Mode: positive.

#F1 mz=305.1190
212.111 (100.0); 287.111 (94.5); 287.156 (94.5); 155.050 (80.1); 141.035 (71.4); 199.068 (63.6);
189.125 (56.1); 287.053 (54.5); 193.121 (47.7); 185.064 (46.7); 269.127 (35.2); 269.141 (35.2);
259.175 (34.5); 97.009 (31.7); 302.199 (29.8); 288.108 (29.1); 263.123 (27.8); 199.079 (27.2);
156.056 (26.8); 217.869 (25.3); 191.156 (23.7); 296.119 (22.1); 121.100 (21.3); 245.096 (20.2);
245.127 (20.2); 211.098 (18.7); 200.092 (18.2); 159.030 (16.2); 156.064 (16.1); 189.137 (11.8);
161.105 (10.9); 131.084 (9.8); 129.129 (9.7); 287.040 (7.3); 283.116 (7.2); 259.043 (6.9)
Precursor loses HCl to 269.141, C2H4O2 to 245.096. Low-mass fragments fit 129.129 C8H17O+. RT 15.1 min.

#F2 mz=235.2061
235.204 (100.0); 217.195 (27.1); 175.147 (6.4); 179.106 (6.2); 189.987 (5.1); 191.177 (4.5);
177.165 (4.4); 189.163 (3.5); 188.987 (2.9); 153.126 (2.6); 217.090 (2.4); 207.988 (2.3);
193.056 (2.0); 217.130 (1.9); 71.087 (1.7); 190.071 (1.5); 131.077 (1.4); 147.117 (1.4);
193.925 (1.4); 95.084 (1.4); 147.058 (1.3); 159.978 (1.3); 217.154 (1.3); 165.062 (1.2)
Ion formula probably C16H27O+. (p = 0.82). RT 15.2 min.
Fragment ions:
235.204 C16H27O+ precursor
217.195 C16H25+ (loss of H2O)
189.163 C14H21+ (loss of C2H6O)
177.165 C13H21+ (loss of C3H6O)
175.147 C13H19+ (loss of C3H8O)
147.117 C11H15+ (loss of C5H12O)
95.084 C7H11+
71.087 C5H11+

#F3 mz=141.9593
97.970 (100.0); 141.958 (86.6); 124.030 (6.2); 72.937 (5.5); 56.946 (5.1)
Reads as inorganic or metal-containing ion. (p = 0.80). RT 15.2 min.

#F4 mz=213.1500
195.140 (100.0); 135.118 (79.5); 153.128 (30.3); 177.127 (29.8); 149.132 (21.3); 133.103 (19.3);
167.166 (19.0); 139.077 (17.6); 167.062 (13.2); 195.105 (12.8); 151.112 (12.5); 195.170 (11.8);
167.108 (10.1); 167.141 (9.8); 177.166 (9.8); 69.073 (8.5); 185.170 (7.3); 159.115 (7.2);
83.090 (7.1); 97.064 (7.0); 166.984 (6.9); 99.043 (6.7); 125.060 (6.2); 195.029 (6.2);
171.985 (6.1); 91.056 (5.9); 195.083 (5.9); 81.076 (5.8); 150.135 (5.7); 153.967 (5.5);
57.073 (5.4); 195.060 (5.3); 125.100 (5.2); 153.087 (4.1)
[M+H]+ of C12H20O3; best candidate, uncertain: Dihydrojasmonic Acid, CCCCCC1C(=O)CCC1CC(=O)O. (p = 0.58). RT 15.4 min.
Chance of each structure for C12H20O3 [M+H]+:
0.58 Dihydrojasmonic Acid, CCCCCC1C(=O)CCC1CC(=O)O
0.03 5,9-dimethyl-10,11,13-trioxatricyclo[7.2.2.01,6]tridecane, CC1CCCC23COC(C)(CCC12)OO3
0.39 not listed
Fragment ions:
195.140 C12H19O2+ (loss of H2O)
177.127 C12H17O+ (loss of 2 H2O)
167.108 C10H15O2+ (loss of C2H6O)
153.128 C10H17O+ (loss of C2H4O2)
151.112 C10H15O+ (loss of C2H6O2)
149.132 C11H17+ (loss of CH2O2 + H2O)
139.077 C8H11O2+ (loss of C4H10O)
135.118 C10H15+ (loss of C2H6O3)
125.060 C7H9O2+ (loss of C5H12O)
99.043 C5H7O2+
97.064 C6H9O+

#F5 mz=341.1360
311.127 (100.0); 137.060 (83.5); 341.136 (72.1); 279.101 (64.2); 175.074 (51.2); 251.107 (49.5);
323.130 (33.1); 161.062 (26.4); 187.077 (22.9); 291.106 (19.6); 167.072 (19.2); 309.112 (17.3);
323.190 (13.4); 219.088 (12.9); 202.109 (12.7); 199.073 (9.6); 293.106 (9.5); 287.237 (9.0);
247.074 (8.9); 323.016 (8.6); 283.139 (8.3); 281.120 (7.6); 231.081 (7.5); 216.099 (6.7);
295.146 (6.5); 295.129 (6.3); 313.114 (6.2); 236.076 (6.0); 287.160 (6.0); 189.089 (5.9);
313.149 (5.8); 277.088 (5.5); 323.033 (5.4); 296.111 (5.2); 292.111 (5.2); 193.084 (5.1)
Ion formula probably C20H21O5+. (p = 0.65). RT 15.0 min.
Fragment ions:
341.136 C20H21O5+ precursor
323.130 C20H19O4+ (loss of H2O)
311.127 C19H19O4+ (loss of CH2O)
309.112 C19H17O4+ (loss of CH4O)
281.120 C18H17O3+ (loss of C2H4O2)
279.101 C18H15O3+ (loss of C2H6O2)
277.088 C18H13O3+ (loss of C2H8O2)
251.107 C17H15O2+ (loss of C3H6O3)
247.074 C17H11O2+ (loss of C3H10O3)
231.081 C17H11O+
187.077 C12H11O2+
167.072 C9H11O3+
137.060 C8H9O2+

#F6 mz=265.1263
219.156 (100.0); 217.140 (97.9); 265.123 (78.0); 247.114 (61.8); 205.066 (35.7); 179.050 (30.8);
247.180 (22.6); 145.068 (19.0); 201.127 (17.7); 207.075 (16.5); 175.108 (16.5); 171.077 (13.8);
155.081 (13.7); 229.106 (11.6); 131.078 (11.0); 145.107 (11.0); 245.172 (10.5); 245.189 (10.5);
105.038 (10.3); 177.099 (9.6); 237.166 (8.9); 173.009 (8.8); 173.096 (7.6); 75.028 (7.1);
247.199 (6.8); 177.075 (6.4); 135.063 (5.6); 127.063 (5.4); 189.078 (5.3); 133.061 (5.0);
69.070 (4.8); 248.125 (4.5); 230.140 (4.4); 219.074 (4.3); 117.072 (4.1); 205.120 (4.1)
Precursor loses 2 H2O to 229.106. Low-mass fragments fit 145.107 C5H13N4O+. RT 15.0 min.

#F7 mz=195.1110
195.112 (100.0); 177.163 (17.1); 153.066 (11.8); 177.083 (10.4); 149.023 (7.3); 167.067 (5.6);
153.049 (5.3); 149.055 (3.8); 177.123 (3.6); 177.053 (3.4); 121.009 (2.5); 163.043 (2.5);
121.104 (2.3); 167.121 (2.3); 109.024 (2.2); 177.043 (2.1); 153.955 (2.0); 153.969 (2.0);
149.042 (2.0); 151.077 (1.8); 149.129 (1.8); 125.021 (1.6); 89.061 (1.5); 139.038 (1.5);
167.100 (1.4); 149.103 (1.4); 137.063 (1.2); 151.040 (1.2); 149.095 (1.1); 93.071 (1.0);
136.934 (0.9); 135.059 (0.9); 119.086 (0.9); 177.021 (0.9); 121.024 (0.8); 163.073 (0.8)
Precursor loses C3H6 to 153.066. Low-mass fragments fit 89.061 C4H9O2+. RT 15.0 min.

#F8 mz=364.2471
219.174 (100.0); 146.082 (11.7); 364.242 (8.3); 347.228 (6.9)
Ion formula probably C21H34NO4+. (p = 0.80). RT 15.5 min.
Chance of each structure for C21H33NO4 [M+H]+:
0.12 COC(=O)C1CC(O)CN1Cc1cc(C(C)(C)C)c(O)c(C(C)(C)C)c1
0.88 not listed
Fragment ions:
219.174 C15H23O+
146.082 C6H12NO3+

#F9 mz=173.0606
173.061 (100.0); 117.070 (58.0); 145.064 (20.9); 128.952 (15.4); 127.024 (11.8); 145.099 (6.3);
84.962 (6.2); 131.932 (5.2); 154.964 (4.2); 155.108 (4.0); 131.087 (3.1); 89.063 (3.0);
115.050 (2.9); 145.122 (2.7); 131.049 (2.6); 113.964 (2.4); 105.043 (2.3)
Ion C11H9O2+, likely [M+H]+ of C11H8O2; structure open. (p = 0.86). RT 15.2 min.
Chance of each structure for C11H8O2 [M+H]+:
0.50 Menadione, CC1=CC(=O)c2ccccc2C1=O
0.50 not listed
Fragment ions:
173.061 C11H9O2+ precursor
145.064 C10H9O+ (loss of CO)
131.049 C9H7O+ (loss of C2H2O)
117.070 C9H9+ (loss of C2O2)

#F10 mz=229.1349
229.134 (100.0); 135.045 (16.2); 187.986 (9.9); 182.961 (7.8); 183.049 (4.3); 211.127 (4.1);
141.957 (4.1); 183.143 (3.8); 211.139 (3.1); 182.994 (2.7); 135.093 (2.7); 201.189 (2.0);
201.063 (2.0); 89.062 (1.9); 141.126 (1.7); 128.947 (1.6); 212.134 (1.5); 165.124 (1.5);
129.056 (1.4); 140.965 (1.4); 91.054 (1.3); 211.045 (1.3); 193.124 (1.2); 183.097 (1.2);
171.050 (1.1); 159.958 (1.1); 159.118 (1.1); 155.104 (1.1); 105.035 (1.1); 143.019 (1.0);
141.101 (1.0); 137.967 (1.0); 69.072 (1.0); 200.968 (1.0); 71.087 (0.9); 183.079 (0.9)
Ion formula probably C12H19O4+. What was isolated is the M+2 isotope of that ion. RT 15.6 min.

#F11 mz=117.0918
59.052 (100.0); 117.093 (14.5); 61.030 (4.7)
Ion formula probably C6H13O2+. This scan alone may not settle the call. Much of the strong signal is not assigned to this ion. RT 15.2 min.

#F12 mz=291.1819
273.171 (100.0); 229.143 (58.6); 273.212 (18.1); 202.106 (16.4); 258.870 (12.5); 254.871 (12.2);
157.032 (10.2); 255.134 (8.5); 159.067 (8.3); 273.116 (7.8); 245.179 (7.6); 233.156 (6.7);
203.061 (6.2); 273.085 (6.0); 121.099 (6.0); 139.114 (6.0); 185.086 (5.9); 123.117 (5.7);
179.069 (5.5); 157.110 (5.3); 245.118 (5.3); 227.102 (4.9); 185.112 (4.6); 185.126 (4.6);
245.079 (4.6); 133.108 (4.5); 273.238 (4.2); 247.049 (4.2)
Ranked ion formulas (unconfirmed): C14H27O6+ (score 0.85, explains 33%). The first would be C14H26O6 as [M+H]+. Assuming C14H27O6+: peaks explained: 273.171 C14H25O5+, 229.143 C12H21O4+, 159.067 C7H11O4+, 123.117 C9H15+. Precursor loses H2O to 273.171. RT 15.4 min.

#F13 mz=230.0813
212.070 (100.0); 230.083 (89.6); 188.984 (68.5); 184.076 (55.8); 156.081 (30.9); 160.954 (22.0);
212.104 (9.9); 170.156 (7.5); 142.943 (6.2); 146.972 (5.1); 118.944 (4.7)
Precursor loses H2O to 212.070, CH2O2 to 184.076, C2H2O3 to 156.081. Low-mass fragments fit 156.081 C11H10N+. RT 15.0 min.

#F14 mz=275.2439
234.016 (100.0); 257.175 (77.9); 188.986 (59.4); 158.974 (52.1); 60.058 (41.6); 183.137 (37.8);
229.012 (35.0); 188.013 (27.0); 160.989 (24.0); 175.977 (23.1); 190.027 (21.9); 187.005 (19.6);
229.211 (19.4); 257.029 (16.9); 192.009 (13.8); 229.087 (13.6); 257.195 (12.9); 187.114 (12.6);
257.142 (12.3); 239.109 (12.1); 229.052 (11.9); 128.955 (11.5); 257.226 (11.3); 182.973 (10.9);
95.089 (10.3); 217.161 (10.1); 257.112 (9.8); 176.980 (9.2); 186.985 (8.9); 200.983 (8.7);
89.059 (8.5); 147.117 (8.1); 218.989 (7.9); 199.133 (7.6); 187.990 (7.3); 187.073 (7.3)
Not annotated. RT 15.5 min.

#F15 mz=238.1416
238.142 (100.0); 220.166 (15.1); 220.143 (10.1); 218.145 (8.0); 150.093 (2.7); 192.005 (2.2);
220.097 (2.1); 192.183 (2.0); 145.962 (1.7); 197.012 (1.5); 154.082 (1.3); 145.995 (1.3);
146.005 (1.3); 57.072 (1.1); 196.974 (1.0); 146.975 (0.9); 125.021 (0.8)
Ion formula C11H21NNaO3+; adduct and structure open. Another ion of the same compound would help confirm this. RT 15.3 min.

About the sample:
Instrument: TripleTOF 5600
Treatment: 5.13 M NaCl
Run type: medium control
Material: culture medium
Method: TripleTOF 5600+ positive, Phenyl-Hexyl nanoLC
Data set: Untargeted Metabolomics of cell-free extracts from Aspergillus sydowii grown under low- and high-salt conditions
